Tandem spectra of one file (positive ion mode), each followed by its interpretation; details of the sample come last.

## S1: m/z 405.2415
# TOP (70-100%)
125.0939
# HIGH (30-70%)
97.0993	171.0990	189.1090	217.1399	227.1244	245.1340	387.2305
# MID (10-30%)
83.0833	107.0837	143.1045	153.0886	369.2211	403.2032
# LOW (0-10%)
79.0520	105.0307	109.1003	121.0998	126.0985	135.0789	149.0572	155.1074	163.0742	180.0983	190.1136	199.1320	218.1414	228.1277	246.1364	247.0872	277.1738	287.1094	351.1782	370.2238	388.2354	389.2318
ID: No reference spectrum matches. No formula scored well. Precursor loses H2O to 387.2305, 2 H2O to 369.2211. RT = 4.7 min

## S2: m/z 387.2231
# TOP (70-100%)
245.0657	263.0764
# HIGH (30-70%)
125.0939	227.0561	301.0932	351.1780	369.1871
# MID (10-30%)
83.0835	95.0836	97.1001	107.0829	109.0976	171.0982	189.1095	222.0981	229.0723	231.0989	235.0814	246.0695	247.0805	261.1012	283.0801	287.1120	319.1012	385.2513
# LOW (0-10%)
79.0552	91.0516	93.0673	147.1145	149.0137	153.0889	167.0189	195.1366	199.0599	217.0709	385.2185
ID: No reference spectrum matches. No formula scored well. Fragments with one fitting formula: 97.1001 C7H13+, 79.0552 C6H7+. RT = 4.7 min

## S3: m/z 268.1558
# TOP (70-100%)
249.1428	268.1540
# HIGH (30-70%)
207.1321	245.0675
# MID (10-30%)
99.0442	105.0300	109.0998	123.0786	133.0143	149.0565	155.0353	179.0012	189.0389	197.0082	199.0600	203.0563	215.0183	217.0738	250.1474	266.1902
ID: Tentative composition C14H22NO4+. A better scan would help confirm this. RT = 4.7 min

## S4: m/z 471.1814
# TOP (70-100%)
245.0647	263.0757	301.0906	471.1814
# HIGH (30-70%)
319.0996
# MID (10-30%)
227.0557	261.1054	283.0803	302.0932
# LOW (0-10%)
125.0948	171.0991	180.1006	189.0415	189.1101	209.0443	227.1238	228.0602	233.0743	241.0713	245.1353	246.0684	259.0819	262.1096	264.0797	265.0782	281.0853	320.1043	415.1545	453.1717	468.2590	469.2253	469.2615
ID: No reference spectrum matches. Candidate ion formulas, none certain: C21H31N2O8S+ 0.12. RT = 4.8 min

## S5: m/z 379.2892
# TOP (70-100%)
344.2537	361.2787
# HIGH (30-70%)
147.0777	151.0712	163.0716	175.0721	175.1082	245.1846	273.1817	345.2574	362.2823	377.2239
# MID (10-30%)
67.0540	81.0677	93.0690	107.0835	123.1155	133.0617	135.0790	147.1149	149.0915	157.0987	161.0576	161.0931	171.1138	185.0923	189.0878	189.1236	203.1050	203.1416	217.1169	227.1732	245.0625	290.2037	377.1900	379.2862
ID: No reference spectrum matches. No formula scored well. Precursor loses H2O to 361.2787, H2O + NH3 to 344.2537. RT = 4.8 min

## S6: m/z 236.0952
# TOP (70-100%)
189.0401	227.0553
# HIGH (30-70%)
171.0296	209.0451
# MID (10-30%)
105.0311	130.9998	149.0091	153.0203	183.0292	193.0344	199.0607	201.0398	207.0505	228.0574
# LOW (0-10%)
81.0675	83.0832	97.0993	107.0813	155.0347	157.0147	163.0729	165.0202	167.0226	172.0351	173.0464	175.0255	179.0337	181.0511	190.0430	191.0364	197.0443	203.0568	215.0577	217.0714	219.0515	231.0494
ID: Likely calcium adduct ion: CaC11H18NO2+. (p = 0.69). RT = 4.8 min

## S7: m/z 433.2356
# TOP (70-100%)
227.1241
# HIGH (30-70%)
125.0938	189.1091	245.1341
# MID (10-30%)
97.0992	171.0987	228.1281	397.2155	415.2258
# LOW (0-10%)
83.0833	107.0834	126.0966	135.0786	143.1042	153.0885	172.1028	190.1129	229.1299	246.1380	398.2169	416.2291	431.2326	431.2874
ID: Tentative composition C23H38KO5+. Another ion of the same compound would help confirm this. Much of the strong signal is not assigned to this ion. RT = 4.8 min

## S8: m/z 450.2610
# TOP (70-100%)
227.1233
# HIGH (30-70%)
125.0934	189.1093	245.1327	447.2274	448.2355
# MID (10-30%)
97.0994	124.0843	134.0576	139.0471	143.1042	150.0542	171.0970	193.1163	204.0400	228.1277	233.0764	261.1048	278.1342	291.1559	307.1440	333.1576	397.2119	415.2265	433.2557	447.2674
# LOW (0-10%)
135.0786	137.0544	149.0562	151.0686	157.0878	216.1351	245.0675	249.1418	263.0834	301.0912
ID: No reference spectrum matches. No formula scored well. Precursor loses H2O + NH3 to 415.2265. Fragments with one fitting formula: 97.0994 C7H13+. RT = 4.9 min

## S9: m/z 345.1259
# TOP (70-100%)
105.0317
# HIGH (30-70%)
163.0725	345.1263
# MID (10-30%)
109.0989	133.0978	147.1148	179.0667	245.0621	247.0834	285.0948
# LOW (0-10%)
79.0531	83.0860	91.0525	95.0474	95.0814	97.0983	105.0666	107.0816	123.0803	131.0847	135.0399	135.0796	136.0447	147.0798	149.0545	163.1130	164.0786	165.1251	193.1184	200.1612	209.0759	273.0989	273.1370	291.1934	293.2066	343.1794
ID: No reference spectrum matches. Candidate ion formulas, none certain: C12H22N2NaO8+ 0.09. Fragments with one fitting formula: 83.0860 C6H11+. RT = 5.0 min

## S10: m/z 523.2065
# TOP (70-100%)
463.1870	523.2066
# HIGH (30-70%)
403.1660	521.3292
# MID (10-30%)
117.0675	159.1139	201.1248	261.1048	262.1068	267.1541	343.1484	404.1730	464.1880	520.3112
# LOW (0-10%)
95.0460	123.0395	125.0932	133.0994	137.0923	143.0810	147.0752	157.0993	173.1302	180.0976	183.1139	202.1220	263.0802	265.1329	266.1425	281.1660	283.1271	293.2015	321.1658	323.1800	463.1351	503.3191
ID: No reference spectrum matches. No formula scored well. Precursor loses C2H4O2 to 463.1870. Fragments with one fitting formula: 147.0752 C5H11N2O3+. RT = 5.0 min

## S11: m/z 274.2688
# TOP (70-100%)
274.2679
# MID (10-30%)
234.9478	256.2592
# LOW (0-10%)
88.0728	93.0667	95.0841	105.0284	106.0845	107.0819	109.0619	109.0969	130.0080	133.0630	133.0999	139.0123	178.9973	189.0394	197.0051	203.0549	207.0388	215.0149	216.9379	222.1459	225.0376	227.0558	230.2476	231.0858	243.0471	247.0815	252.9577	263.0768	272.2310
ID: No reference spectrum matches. No formula scored well. Precursor loses H2O to 256.2592. RT = 5.2 min

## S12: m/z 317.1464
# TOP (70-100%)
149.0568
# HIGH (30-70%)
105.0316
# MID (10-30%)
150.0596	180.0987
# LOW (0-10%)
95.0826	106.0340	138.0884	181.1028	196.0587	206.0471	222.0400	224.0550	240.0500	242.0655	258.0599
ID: Tentative composition C17H21N2O4+. A better scan would help confirm this. (p = 0.72). RT = 5.3 min.
Peak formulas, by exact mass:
- 149.0568 = C4H9N2O4+
- 206.0471 = C10H8NO4+

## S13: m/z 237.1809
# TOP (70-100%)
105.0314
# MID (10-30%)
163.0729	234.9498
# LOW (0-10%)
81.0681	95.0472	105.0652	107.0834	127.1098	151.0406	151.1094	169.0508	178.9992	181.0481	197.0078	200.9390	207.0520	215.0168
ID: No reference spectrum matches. Candidate ion formulas, none certain: C10H25N2O4+ 0.08. RT = 5.3 min

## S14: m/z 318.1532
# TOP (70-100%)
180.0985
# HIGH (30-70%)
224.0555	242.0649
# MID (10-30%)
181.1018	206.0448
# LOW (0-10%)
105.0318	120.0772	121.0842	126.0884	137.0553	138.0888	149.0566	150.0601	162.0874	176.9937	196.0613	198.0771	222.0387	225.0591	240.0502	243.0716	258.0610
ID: Tentative composition C17H21N2O4+. The selected precursor is its M+1 isotope peak. RT = 5.4 min

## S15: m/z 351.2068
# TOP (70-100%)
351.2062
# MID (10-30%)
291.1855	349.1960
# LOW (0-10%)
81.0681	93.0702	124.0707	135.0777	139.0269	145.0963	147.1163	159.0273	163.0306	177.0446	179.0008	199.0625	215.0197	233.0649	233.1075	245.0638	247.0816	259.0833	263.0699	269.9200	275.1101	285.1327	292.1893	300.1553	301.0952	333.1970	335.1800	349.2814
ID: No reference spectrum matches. No formula scored well. Precursor loses H2O to 333.1970, C2H4O2 to 291.1855. RT = 5.5 min

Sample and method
Organism or sample type: Homo sapiens
Instrument: impact
Study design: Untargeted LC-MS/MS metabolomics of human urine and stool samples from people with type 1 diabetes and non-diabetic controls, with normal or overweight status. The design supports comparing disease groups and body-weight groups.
Sample: material: Stool; method: C18 RP-UHPLC, positive mode, Bruker Maxis Impact
Project: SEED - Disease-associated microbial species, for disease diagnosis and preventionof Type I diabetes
